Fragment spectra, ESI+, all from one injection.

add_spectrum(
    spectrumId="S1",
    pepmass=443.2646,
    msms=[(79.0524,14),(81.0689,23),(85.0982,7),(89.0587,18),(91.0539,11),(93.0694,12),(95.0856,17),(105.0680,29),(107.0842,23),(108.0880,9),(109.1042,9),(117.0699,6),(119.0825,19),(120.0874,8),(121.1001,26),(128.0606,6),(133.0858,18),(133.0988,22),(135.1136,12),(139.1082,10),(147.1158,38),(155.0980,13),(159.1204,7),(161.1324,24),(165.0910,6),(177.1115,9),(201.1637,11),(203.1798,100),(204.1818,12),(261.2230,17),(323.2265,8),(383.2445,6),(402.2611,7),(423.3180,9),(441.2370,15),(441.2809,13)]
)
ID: The ion is C23H39O8+. A better scan would help confirm this. Retention 4.5 min.

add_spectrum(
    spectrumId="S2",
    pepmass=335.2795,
    msms=[(83.0852,2),(85.1007,27,"C6H13+"),(89.0588,100),(90.0604,4),(99.1169,7,"C7H15+"),(107.0706,10,"C4H11O3+"),(133.0854,58),(134.0874,7),(141.1623,5,"C10H21+"),(151.0958,8,"C6H15O4+"),(177.1104,12),(185.1900,9,"C12H25O+"),(195.1226,48,"C8H19O5+"),(196.1270,4),(229.2166,8),(335.2788,21,"precursor")]
)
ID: Tentatively 2-[2-[2-(2-decoxyethoxy)ethoxy]ethoxy]ethanol, CCCCCCCCCCOCCOCCOCCOCCO or a related isomer (C18H38O5, [M+H]+). Class: Organooxygen compounds. Retention 4.6 min.
Possible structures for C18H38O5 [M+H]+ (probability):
  2-[2-[2-(2-decoxyethoxy)ethoxy]ethoxy]ethanol, CCCCCCCCCCOCCOCCOCCOCCO: 0.55
  2-[2-[2-[2-(3-methylnonoxy)ethoxy]ethoxy]ethoxy]ethanol, CCCCCCC(C)CCOCCOCCOCCOCCO: 0.06
  2-[2-[2-[2-(2-methylnonoxy)ethoxy]ethoxy]ethoxy]ethanol, CCCCCCCC(C)COCCOCCOCCOCCO: 0.03
  something else: 0.36

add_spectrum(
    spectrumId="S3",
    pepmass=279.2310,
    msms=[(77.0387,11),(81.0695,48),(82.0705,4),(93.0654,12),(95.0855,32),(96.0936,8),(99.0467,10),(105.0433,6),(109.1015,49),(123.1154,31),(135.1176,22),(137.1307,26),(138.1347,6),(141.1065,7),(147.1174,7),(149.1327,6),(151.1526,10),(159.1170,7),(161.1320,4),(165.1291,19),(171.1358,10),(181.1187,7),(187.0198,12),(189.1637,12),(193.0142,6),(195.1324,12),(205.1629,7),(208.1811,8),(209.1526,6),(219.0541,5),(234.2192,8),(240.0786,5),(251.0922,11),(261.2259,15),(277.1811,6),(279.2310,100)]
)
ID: The ion is C18H31O2+. Retention 4.5 min.

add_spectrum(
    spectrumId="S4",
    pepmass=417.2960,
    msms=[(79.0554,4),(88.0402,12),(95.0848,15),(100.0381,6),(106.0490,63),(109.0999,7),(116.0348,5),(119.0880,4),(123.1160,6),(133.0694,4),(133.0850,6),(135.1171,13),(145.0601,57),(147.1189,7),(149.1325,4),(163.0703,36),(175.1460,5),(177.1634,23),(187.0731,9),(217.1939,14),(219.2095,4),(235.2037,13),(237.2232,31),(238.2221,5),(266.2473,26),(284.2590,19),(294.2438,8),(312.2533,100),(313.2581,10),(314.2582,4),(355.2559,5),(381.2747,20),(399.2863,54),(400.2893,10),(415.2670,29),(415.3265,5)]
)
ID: Ion formula probably C21H41N2O6+. A better scan would help confirm this. Retention 4.5 min.

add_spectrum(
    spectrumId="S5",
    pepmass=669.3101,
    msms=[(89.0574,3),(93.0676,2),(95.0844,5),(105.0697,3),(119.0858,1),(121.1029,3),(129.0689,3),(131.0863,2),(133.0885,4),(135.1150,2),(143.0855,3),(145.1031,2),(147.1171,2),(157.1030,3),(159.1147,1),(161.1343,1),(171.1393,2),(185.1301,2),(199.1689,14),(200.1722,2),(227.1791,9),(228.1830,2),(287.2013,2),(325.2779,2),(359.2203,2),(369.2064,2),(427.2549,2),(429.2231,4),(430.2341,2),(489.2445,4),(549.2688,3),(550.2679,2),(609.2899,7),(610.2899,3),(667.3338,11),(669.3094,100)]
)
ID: Ion formula probably C31H50NaO14+. Retention 4.4 min.

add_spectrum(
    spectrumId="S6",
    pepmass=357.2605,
    msms=[(79.0532,6,"C6H7+"),(83.0857,4,"C6H11+"),(85.0633,2),(87.0443,2,"C4H7O2+"),(91.0548,1),(93.0682,8),(95.0829,2),(105.0669,1),(106.0493,1),(107.0852,10,"C8H11+"),(109.0982,3),(118.0746,1),(121.1004,13,"C9H13+"),(122.1053,2),(123.1182,1),(135.1180,6),(147.1172,1),(149.1333,3),(163.1477,1,"C12H19+"),(175.1538,2),(177.1630,25,"C13H21+"),(178.1674,6),(193.9792,1),(195.1683,1),(201.0834,1),(217.1975,3),(235.2059,2),(237.1828,1,"C15H25O2+"),(244.7826,1),(245.2795,1),(253.2257,2),(295.2301,2),(324.1947,2),(355.2464,1),(355.2616,1),(357.2606,100,"precursor")]
)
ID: Tentatively 2-[2-[2-(2-decoxyethoxy)ethoxy]ethoxy]ethanol, CCCCCCCCCCOCCOCCOCCOCCO or a related isomer (C18H38O5, [M+Na]+). Class: Organooxygen compounds. This ion alone may not settle the call. Retention 4.6 min.

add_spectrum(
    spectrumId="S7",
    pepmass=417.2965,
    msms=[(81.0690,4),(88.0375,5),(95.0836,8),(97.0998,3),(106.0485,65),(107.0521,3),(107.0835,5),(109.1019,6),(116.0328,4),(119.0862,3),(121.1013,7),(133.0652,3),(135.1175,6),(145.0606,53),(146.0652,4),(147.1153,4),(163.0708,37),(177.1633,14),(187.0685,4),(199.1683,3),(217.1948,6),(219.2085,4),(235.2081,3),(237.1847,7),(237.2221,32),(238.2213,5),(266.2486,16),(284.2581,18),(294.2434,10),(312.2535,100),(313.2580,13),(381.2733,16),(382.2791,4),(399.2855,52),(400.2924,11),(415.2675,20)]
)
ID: Losses from the precursor: H2O to 399.2855, 2 H2O to 381.2733. Retention 4.5 min.

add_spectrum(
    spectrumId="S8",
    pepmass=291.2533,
    msms=[(85.0998,54,"C6H13+"),(88.0730,9),(89.0589,100),(90.0667,8),(91.0636,11),(96.8890,5),(107.0695,12,"C4H11O3+"),(119.0851,10,"C9H11+"),(127.0414,7),(131.0870,7),(133.0881,21),(134.0606,6),(139.0827,12),(141.1612,5),(151.0934,24),(153.0103,7),(158.9933,10),(205.0067,7),(227.2059,14),(233.1816,3),(251.7223,17),(257.1390,10),(260.0669,10),(264.1360,9),(271.2818,10),(289.1194,5)]
)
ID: Likely formula C16H34O4 ([M+H]+, ion C16H35O4+). A better scan would help confirm this. Retention 4.6 min.
Possible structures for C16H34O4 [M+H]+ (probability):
  2-[2-(2-decoxyethoxy)ethoxy]ethanol, CCCCCCCCCCOCCOCCOCCO: 0.31
  2-[2-[2-(3-methylnonoxy)ethoxy]ethoxy]ethanol, CCCCCCC(C)CCOCCOCCOCCO: 0.04
  something else: 0.65

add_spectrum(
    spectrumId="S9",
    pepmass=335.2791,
    msms=[(83.0878,8),(85.0991,48),(86.1020,4),(89.0589,100),(90.0648,4),(93.0692,4,"C7H9+"),(99.1148,6),(100.1261,4),(107.0659,11),(119.0833,4),(133.0847,73),(134.0898,3),(136.0720,5),(136.0874,3),(141.1653,14),(142.1647,4),(143.0931,4),(151.0976,23),(156.9812,4),(177.0081,8),(177.1076,28),(178.0965,3),(178.1169,3),(185.1899,10,"C12H25O+"),(191.0833,3),(195.1221,63,"C8H19O5+"),(196.1248,8),(219.1064,4),(226.1008,3),(229.2177,7),(233.1179,4),(271.2488,4),(273.2394,4),(292.2448,3),(333.3004,4),(335.2755,20,"precursor")]
)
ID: Likely formula C18H38O5 ([M+H]+, ion C18H39O5+). A better scan would help confirm this. Retention 4.6 min.
Possible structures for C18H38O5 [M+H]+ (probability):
  2-[2-[2-(2-decoxyethoxy)ethoxy]ethoxy]ethanol, CCCCCCCCCCOCCOCCOCCOCCO: 0.32
  2-[2-[2-[2-(3-methylnonoxy)ethoxy]ethoxy]ethoxy]ethanol, CCCCCCC(C)CCOCCOCCOCCOCCO: 0.05
  2-[2-[2-[2-(4-methylnonoxy)ethoxy]ethoxy]ethoxy]ethanol, CCCCCC(C)CCCOCCOCCOCCOCCO: 0.04
  2-[2-[2-[2-(6-methylnonoxy)ethoxy]ethoxy]ethoxy]ethanol, CCCC(C)CCCCCOCCOCCOCCOCCO: 0.04
  2-[2-[2-[2-(7-methylnonoxy)ethoxy]ethoxy]ethoxy]ethanol, CCC(C)CCCCCCOCCOCCOCCOCCO: 0.03
  something else: 0.52

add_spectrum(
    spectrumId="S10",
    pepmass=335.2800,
    msms=[(79.0490,3),(83.0861,4),(85.1003,14,"C6H13+"),(89.0594,99),(107.0674,9),(107.0866,3),(112.1086,3),(133.0279,3),(133.0847,53),(134.0894,11),(137.1306,4),(144.0835,3),(145.1032,4),(151.0987,9),(152.1020,3),(153.1290,4),(159.1218,5),(175.1110,3),(177.1080,4),(194.8209,6),(195.0772,2),(195.1233,100),(196.0918,4),(196.1253,5),(197.1301,2),(213.1427,3),(217.1999,3),(227.2037,7),(238.1826,3),(333.1979,5)]
)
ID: Likely formula C18H38O5 ([M+H]+, ion C18H39O5+). A better scan would help confirm this. Retention 4.6 min.
Possible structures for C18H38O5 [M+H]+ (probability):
  2-[2-[2-(2-decoxyethoxy)ethoxy]ethoxy]ethanol, CCCCCCCCCCOCCOCCOCCOCCO: 0.28
  2-[2-[2-[2-(3-methylnonoxy)ethoxy]ethoxy]ethoxy]ethanol, CCCCCCC(C)CCOCCOCCOCCOCCO: 0.04
  2-[2-[2-[2-(4-methylnonoxy)ethoxy]ethoxy]ethoxy]ethanol, CCCCCC(C)CCCOCCOCCOCCOCCO: 0.04
  2-[2-[2-[2-(6-methylnonoxy)ethoxy]ethoxy]ethoxy]ethanol, CCCC(C)CCCCCOCCOCCOCCOCCO: 0.03
  2-[2-[2-[2-(7-methylnonoxy)ethoxy]ethoxy]ethoxy]ethanol, CCC(C)CCCCCCOCCOCCOCCOCCO: 0.03
  something else: 0.58

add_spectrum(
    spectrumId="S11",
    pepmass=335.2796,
    msms=[(83.0520,6),(85.0993,14),(89.0592,100),(90.0647,9),(91.0534,7,"C7H7+"),(107.0683,16),(107.0868,6),(123.0417,6),(127.1103,6,"C8H15O+"),(133.0851,48),(134.0864,7),(135.1141,11),(151.1023,8),(153.0128,4),(154.1288,4),(175.1155,3),(177.1137,26),(178.0370,6),(186.0969,5),(195.1242,61),(196.1252,12),(227.2035,8),(235.1286,6),(255.2231,4),(260.2866,4),(289.2565,6),(325.2227,5)]
)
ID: Likely formula C18H38O5 ([M+H]+, ion C18H39O5+). A better scan would help confirm this. Retention 4.6 min.
Possible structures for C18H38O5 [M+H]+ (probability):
  2-[2-[2-(2-decoxyethoxy)ethoxy]ethoxy]ethanol, CCCCCCCCCCOCCOCCOCCOCCO: 0.32
  2-[2-[2-[2-(3-methylnonoxy)ethoxy]ethoxy]ethoxy]ethanol, CCCCCCC(C)CCOCCOCCOCCOCCO: 0.05
  2-[2-[2-[2-(4-methylnonoxy)ethoxy]ethoxy]ethoxy]ethanol, CCCCCC(C)CCCOCCOCCOCCOCCO: 0.04
  2-[2-[2-[2-(6-methylnonoxy)ethoxy]ethoxy]ethoxy]ethanol, CCCC(C)CCCCCOCCOCCOCCOCCO: 0.04
  2-[2-[2-[2-(7-methylnonoxy)ethoxy]ethoxy]ethoxy]ethanol, CCC(C)CCCCCCOCCOCCOCCOCCO: 0.03
  something else: 0.52

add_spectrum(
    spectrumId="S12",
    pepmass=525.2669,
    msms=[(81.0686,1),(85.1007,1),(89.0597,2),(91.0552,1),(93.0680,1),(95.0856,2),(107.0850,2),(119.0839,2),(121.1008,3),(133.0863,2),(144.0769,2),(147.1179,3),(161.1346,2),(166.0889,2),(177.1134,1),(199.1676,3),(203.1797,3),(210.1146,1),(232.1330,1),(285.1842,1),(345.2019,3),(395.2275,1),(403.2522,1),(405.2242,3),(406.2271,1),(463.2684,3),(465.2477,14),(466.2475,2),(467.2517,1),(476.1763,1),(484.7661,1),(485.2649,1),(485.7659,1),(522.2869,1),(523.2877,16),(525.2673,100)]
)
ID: Losses from the precursor: C6H12O6 to 345.2019. By mass alone: 121.1008 C9H13+, 107.0850 C8H11+, 89.0597 C4H9O2+, 85.1007 C6H13+. Retention 4.5 min.

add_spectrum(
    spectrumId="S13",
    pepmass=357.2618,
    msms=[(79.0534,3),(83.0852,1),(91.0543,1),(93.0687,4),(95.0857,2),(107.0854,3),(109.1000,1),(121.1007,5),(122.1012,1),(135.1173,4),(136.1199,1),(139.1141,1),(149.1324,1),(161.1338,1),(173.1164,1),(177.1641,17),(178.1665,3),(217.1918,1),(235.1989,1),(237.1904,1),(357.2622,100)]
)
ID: By mass alone: 121.1007 C9H13+, 107.0854 C8H11+, 83.0852 C6H11+, 79.0534 C6H7+. Retention 4.6 min.

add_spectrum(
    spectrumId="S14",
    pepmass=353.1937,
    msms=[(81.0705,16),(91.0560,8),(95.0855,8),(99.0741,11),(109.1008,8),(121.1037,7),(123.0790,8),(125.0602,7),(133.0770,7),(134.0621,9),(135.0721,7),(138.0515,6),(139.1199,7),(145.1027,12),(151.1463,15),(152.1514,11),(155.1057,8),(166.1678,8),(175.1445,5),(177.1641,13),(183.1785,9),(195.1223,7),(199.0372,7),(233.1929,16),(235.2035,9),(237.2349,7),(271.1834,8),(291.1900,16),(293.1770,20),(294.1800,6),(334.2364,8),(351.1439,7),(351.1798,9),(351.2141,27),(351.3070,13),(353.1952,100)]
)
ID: By mass alone: 155.1057 C9H15O2+, 109.1008 C8H13+, 95.0855 C7H11+. Retention 4.5 min.

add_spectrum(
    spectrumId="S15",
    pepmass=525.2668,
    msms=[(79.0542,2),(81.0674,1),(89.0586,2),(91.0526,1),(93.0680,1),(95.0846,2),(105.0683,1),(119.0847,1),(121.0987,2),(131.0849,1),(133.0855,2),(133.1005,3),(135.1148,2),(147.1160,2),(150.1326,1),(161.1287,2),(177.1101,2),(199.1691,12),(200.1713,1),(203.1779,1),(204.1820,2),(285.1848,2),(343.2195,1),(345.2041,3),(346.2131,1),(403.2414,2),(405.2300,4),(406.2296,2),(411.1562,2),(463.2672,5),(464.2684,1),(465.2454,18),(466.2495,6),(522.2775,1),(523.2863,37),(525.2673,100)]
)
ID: Ion formula probably C25H42NaO10+. This ion alone may not settle the call. Retention 4.5 min.

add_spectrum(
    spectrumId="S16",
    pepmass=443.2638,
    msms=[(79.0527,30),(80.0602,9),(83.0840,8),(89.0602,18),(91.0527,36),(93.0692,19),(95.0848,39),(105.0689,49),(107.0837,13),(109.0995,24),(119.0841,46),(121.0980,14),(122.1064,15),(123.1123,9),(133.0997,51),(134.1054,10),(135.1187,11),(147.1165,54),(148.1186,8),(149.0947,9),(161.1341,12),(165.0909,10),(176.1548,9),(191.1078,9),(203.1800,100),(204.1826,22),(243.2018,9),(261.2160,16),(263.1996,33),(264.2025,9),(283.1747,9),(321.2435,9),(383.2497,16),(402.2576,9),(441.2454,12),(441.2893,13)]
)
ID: The ion is C23H39O8+. A better scan would help confirm this. Retention 4.5 min.

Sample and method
Source: Homo sapiens
Mass spectrometer: maXis
Study design: Stool or swab samples from American Gut Project participants were compared by dietary plant diversity: people eating more than 30 types of plants per week versus fewer than 10. Untargeted LC-MS data were processed with MZmine for feature-based molecular networking.
Method: maXis QTOF LC-MS
Project: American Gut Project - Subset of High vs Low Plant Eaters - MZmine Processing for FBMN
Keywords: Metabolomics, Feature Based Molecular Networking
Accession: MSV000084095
